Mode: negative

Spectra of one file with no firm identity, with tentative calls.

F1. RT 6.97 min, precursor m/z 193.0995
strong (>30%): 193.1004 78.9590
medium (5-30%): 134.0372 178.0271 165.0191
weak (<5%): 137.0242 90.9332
C8H18O3P-; most likely C8H19O3P as [M-H]-. No structure assigned.
Annotated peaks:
78.9590 O3P-
193.1004 C8H18O3P- (precursor)

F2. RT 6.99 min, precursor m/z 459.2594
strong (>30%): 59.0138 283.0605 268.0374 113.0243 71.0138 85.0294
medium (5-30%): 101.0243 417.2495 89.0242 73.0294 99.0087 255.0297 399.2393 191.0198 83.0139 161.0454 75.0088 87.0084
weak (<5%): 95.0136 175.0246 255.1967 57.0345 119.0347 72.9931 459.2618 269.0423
Ion formula probably C23H39O9-.
Annotated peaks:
57.0345 C3H5O-
59.0138 C2H3O2-
71.0138 C3H3O2-
73.0294 C3H5O2-
75.0088 C2H3O3-
83.0139 C4H3O2-
85.0294 C4H5O2-
87.0084 C3H3O3-
89.0242 C3H5O3-
95.0136 C5H3O2-
99.0087 C4H3O3-
101.0243 C4H5O3-
113.0243 C5H5O3-
119.0347 C4H7O4-
161.0454 C6H9O5-
175.0246 C6H7O6-
191.0198 C6H7O7-
255.1967 C15H27O3-
399.2393 C21H35O7-
417.2495 C21H37O8-
459.2618 C23H39O9- (precursor)

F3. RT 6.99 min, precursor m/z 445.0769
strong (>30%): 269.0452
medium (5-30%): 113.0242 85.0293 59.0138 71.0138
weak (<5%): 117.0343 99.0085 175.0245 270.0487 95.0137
[M-H]- of C21H18O11; probably apigenin-7-O-glucuronide, O=C(O)C1OC(Oc2cc(O)c3c(=O)cc(-c4ccc(O)cc4)oc3c2)C(O)C(O)C1O or a near isomer. Likely class: Flavonoids.
Annotated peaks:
59.0138 C2H3O2-
71.0138 C3H3O2-
85.0293 C4H5O2-
99.0085 C4H3O3-
113.0242 C5H5O3-
117.0343 C8H5O-
175.0245 C6H7O6-
269.0452 C15H9O5-
Candidates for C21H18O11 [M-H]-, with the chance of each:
5,7,2'-Trihydroxyflavone 7-glucuronide, O=C(O)C1OC(Oc2cc(O)c3c(=O)cc(-c4ccccc4O)oc3c2)C(O)C(O)C1O, p=20%
apigenin-7-O-glucuronide, O=C(O)C1OC(Oc2cc(O)c3c(=O)cc(-c4ccc(O)cc4)oc3c2)C(O)C(O)C1O, p=13%
O=C(O)C1OC(Oc2cc(O)c3c(=O)c(-c4ccc(O)cc4)coc3c2)C(O)C(O)C1O, p=3%
something else, p=64%

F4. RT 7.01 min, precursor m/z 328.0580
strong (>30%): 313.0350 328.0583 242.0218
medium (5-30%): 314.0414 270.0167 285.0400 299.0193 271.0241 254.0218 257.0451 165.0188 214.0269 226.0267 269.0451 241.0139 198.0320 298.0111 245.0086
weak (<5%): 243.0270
Probably not a sample metabolite as such: iron adduct ion, FeC11H21O6Na-.

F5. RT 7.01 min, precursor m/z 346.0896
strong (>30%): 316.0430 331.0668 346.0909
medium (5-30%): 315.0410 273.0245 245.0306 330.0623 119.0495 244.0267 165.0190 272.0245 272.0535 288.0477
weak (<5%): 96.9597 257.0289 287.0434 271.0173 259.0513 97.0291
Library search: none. Tentative formulas, best first: C13H20N3O4S2- (score 0.39, explains 64%).

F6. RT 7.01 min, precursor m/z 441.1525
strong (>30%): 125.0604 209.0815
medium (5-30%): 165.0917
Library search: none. No confident formula. Low-mass fragments fit 165.0917 C10H13O2-, 125.0604 C7H9O2-.

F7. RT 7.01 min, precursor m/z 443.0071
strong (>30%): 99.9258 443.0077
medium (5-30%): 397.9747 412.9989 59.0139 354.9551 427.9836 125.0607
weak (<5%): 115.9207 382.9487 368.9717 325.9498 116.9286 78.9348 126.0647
Reads as inorganic or metal-containing ion.

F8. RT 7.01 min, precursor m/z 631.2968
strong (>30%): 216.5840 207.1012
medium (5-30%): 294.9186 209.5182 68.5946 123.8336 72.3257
Ion formula C30H47O14-; adduct and structure open. This ion alone may not settle the call. Some main peaks are unassigned, so the spectrum may be mixed.

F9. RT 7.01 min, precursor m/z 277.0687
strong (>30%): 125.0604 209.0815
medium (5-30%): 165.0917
C12H14NaO6-; most likely C11H14O4 as [M-H+HCOONa]-. No structure assigned. Likely class: Organooxygen compounds. This ion alone may not settle the call.
Annotated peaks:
125.0604 C7H9O2-
165.0917 C10H13O2-
209.0815 C11H13O4-

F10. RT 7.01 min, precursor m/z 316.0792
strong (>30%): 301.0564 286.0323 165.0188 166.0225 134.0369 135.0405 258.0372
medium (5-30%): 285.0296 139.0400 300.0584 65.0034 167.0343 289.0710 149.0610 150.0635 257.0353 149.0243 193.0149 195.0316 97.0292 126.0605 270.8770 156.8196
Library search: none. Tentative formulas, best first: C9H19NO9P- (score 0.20, explains 61%). Low-mass fragments fit 165.0188 C8H5O4-, 139.0400 C7H7O3-, 97.0292 C5H5O2-.

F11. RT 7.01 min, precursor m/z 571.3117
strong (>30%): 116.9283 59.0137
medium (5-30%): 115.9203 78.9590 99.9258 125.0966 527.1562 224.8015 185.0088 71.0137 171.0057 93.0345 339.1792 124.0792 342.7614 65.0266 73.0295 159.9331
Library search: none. No confident formula. Low-mass fragments fit 125.0966 C8H13O-, 93.0345 C6H5O-, 73.0295 C3H5O2-, 71.0137 C3H3O2-, 59.0137 C2H3O2-.

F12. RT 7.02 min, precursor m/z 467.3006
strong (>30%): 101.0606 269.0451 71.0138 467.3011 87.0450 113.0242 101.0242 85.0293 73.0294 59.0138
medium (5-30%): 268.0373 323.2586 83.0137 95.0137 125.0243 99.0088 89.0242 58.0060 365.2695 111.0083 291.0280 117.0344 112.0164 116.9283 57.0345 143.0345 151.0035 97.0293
Ion formula probably C26H43O7-.
Annotated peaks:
57.0345 C3H5O-
59.0138 C2H3O2-
71.0138 C3H3O2-
73.0294 C3H5O2-
83.0137 C4H3O2-
85.0293 C4H5O2-
87.0450 C4H7O2-
89.0242 C3H5O3-
95.0137 C5H3O2-
97.0293 C5H5O2-
99.0088 C4H3O3-
101.0242 C4H5O3-
101.0606 C5H9O2-
111.0083 C5H3O3-
112.0164 C5H4O3-•
113.0242 C5H5O3-
117.0344 C8H5O-
125.0243 C6H5O3-
143.0345 C6H7O4-
323.2586 C20H35O3-
365.2695 C22H37O4-
467.3011 C26H43O7- (precursor)
Candidates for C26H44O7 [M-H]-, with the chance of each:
CC1(C)CC(OC2OC(CO)C(O)C(O)C2O)CC2(C)C1CCC13CC(CCC12)C(C)(O)C3, p=14%
something else, p=86%

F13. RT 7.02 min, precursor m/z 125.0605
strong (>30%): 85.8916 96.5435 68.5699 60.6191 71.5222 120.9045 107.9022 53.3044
Ion formula C7H9O2-; adduct and structure open. Some main peaks are unassigned, so the spectrum may be mixed.

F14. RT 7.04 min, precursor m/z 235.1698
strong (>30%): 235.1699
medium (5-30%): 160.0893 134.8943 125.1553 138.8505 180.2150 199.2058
C15H23O2-; most likely C15H24O2 as [M-H]-. No structure assigned.

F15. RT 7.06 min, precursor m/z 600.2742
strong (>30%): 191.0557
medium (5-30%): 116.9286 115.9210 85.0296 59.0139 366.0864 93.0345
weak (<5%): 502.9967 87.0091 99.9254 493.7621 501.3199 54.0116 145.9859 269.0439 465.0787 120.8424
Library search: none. No confident formula. Low-mass fragments fit 93.0345 C6H5O-, 85.0296 C4H5O2-, 59.0139 C2H3O2-.

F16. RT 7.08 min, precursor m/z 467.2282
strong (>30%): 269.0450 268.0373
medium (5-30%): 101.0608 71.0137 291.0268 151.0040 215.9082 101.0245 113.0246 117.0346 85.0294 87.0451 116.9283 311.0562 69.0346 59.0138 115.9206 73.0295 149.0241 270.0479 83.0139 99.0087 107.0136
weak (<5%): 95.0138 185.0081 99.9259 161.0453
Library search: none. No confident formula. Low-mass fragments fit 113.0246 C5H5O3-, 101.0608 C5H9O2-, 101.0245 C4H5O3-, 99.0087 C4H3O3-, 87.0451 C4H7O2-, 85.0294 C4H5O2-, 83.0139 C4H3O2-, 73.0295 C3H5O2-, 71.0137 C3H3O2-, 69.0346 C4H5O-, 59.0138 C2H3O2-.

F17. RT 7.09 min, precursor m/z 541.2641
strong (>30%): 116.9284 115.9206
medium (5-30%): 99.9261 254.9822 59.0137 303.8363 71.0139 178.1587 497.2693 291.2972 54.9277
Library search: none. No confident formula. Low-mass fragments fit 71.0139 C3H3O2-, 59.0137 C2H3O2-.

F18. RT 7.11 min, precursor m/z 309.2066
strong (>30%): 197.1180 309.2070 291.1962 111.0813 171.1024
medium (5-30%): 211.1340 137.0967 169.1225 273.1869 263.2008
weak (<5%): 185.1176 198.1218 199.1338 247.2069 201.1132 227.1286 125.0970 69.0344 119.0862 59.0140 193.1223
Ion formula probably C18H29O4-. The call may need more than this one scan.
Annotated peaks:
69.0344 C4H5O-
111.0813 C7H11O-
125.0970 C8H13O-
137.0967 C9H13O-
169.1225 C10H17O2-
171.1024 C9H15O3-
185.1176 C10H17O3-
197.1180 C11H17O3-
199.1338 C11H19O3-
201.1132 C10H17O4-
211.1340 C12H19O3-
227.1286 C12H19O4-
247.2069 C17H27O-
263.2008 C17H27O2-
291.1962 C18H27O3-
309.2070 C18H29O4- (precursor)

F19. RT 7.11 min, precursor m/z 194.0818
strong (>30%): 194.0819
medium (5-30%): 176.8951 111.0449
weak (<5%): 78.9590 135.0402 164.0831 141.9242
C10H12NO3-; most likely C10H13NO3 as [M-H]-. No structure assigned.
